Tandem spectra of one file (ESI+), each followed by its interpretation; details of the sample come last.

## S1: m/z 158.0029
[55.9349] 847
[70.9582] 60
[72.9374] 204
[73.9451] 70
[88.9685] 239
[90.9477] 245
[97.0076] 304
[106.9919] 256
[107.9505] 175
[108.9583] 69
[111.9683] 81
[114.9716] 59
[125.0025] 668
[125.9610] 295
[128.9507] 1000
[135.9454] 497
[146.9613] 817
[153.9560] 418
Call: Likely inorganic or metal-containing ion. It comes off at 722 s.

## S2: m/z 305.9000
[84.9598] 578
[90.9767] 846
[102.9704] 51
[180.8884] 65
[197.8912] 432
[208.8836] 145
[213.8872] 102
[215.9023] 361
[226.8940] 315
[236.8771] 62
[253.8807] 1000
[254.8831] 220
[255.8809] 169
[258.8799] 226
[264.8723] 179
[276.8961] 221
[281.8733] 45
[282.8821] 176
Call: Likely inorganic or metal-containing ion. It comes off at 649 s.

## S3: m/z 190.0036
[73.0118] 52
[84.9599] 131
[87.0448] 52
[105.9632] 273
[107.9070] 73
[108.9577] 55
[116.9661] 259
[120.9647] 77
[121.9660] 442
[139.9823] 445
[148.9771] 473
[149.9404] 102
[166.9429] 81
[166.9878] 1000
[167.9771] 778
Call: Likely inorganic or metal-containing ion. It comes off at 685 s.

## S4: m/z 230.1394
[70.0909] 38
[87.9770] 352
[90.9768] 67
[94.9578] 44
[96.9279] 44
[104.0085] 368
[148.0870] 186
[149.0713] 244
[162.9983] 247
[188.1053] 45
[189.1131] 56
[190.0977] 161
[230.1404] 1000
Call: Ion formula C12H16N5+; adduct and structure open. A better scan would help confirm this. Some main peaks are unassigned, so the spectrum may be mixed. It comes off at 640 s.

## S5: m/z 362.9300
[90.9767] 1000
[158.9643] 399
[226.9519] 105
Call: Likely salt cluster ion: C2H9O10SNa6+. It comes off at 597 s.

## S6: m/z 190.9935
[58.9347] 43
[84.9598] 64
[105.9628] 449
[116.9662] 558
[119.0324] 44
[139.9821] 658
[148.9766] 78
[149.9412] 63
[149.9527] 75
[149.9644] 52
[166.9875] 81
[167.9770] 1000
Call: Likely inorganic or metal-containing ion. It comes off at 716 s.

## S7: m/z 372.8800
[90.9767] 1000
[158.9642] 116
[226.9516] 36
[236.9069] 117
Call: Likely inorganic or metal-containing ion. It comes off at 647 s.

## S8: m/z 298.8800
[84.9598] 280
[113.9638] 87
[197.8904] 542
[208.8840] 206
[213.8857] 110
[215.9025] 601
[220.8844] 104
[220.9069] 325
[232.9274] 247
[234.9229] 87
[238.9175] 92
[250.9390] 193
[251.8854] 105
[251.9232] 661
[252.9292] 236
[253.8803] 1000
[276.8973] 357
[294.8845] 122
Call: Likely inorganic or metal-containing ion. It comes off at 650 s.

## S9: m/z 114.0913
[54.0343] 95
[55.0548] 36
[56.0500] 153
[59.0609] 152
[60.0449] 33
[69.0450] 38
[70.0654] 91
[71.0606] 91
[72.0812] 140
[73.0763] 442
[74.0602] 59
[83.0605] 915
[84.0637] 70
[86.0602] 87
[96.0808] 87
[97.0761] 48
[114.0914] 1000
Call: Likely formula C6H11NO ([M+H]+, ion C6H12NO+). It comes off at 642 s.

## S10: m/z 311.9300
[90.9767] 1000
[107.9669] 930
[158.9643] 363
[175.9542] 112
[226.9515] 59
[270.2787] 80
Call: Likely inorganic or metal-containing ion. It comes off at 644 s.

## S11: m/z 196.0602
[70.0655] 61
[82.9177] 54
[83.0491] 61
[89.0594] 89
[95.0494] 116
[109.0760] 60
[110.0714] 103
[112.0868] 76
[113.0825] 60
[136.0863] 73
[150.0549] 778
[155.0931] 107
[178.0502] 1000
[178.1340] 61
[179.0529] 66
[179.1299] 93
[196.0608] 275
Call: [M+H]+ of C9H9NO4; best candidate, uncertain: 2-Hydroxy-7-methoxy-2H-1,4-benzoxazin-3(4H)-one, COc1ccc2c(c1)OC(O)C(=O)N2. It comes off at 637 s.
Assigned peaks: 83.0491 = C5H7O+; 95.0494 = C6H7O+; 150.0549 = C8H8NO2+ (loss of CH2O2); 178.0502 = C9H8NO3+ (loss of H2O); 196.0608 = precursor
Possible structures for C9H9NO4 [M+H]+ (probability): 2-Hydroxy-7-methoxy-2H-1,4-benzoxazin-3(4H)-one, COc1ccc2c(c1)OC(O)C(=O)N2: 0.52; something else: 0.48

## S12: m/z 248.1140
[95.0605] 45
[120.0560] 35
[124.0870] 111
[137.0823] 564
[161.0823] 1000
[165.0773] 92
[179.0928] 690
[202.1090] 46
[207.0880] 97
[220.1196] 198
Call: Best ion formula, uncertain: C11H14N5O2+. It comes off at 637 s.
Assigned peaks: 95.0605 = C5H7N2+; 124.0870 = C6H10N3+; 137.0823 = C6H9N4+; 161.0823 = C8H9N4+ (loss of C3H5NO2); 165.0773 = C7H9N4O+ (loss of C4H5NO); 179.0928 = C8H11N4O+ (loss of C3H3NO); 202.1090 = C10H12N5+ (loss of CH2O2); 207.0880 = C9H11N4O2+ (loss of C2H3N); 220.1196 = C10H14N5O+ (loss of CO)

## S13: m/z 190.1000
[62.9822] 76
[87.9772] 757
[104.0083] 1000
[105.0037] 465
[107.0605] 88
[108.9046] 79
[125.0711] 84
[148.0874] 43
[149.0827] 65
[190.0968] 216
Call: Not annotated. It comes off at 626 s.

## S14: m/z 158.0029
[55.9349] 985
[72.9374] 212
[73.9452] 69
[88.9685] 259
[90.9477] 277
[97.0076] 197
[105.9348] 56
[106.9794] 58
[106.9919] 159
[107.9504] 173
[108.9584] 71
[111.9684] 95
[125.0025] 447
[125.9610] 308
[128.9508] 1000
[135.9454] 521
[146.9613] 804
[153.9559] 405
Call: Likely inorganic or metal-containing ion. It comes off at 687 s.

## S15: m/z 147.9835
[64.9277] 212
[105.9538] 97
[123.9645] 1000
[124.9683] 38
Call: Likely inorganic or metal-containing ion. It comes off at 621 s.

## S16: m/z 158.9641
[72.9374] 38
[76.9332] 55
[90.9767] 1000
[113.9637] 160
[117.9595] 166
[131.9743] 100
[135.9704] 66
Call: Likely inorganic or metal-containing ion. It comes off at 647 s.

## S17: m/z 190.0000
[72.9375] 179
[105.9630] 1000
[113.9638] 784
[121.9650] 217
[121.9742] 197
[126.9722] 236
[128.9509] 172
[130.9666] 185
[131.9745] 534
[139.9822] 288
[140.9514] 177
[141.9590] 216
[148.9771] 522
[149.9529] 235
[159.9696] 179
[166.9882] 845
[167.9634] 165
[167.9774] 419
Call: Likely inorganic or metal-containing ion. It comes off at 655 s.

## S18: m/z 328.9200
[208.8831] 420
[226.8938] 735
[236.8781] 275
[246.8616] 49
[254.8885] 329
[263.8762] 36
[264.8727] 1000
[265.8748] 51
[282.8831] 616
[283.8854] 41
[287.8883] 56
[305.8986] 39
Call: Likely inorganic or metal-containing ion. It comes off at 648 s.

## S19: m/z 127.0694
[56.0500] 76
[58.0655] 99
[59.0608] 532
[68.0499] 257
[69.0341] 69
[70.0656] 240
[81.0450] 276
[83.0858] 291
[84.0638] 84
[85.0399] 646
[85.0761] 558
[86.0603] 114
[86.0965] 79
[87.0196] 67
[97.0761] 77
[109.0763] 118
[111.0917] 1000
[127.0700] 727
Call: No annotation. It comes off at 634 s.

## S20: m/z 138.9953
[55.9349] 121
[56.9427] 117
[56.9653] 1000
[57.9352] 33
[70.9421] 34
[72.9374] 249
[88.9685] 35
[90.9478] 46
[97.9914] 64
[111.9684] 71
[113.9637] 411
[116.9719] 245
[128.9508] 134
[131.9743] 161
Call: Likely inorganic or metal-containing ion. It comes off at 651 s.

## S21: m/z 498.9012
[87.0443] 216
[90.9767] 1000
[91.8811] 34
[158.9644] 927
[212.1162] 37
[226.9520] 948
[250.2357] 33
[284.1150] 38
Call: Likely salt cluster ion: C7H3O10F6Na6+. It comes off at 625 s.

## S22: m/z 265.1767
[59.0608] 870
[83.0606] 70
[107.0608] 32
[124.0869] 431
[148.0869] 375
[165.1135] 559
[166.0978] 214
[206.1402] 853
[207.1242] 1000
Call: Small ions: 166.0978 C8H12N3O+, 165.1135 C8H13N4+, 148.0869 C8H10N3+, 124.0869 C6H10N3+, 59.0608 C2H7N2+. It comes off at 648 s.

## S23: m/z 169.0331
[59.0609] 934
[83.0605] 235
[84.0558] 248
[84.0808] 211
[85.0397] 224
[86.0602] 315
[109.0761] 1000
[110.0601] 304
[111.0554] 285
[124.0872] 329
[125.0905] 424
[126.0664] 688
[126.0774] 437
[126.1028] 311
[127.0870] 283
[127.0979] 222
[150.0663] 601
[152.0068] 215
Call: Best ion formula, uncertain: C3H6N4NaO3+. This spectrum alone may not be enough to confirm it. Some main peaks are unassigned, so the spectrum may be mixed. It comes off at 644 s.

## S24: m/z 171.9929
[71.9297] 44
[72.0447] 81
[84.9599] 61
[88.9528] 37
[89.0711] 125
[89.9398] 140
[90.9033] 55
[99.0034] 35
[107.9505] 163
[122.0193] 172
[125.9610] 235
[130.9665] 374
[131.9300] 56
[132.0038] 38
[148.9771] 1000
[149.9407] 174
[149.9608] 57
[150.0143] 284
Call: Likely inorganic or metal-containing ion. It comes off at 747 s.

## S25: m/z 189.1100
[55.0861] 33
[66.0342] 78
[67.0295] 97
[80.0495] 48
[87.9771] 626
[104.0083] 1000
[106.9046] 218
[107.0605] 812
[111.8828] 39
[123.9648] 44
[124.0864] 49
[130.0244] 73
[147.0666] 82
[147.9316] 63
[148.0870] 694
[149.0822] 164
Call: Small ions: 107.0605 C6H7N2+, 67.0295 C3H3N2+, 66.0342 C4H4N+. It comes off at 556 s.

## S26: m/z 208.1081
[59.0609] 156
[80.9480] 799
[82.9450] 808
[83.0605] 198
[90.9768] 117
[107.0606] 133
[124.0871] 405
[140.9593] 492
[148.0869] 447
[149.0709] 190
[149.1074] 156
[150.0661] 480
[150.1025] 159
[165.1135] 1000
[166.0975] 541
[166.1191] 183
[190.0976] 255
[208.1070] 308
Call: Likely formula C10H13N3O2 ([M+H]+, ion C10H14N3O2+). It comes off at 645 s.

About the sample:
Organism listed for the study: Homo sapiens
Instrument: Q Exactive
Preparation in this study: DDA LC-MS/MS on Q Exactive; plasma (NIST SRM 1950) alone or spiked with PEG or swab extract.
This injection: method: DDA, Q Exactive
Dataset: KendrickMassFilter EvaluationDataset PUBLIC
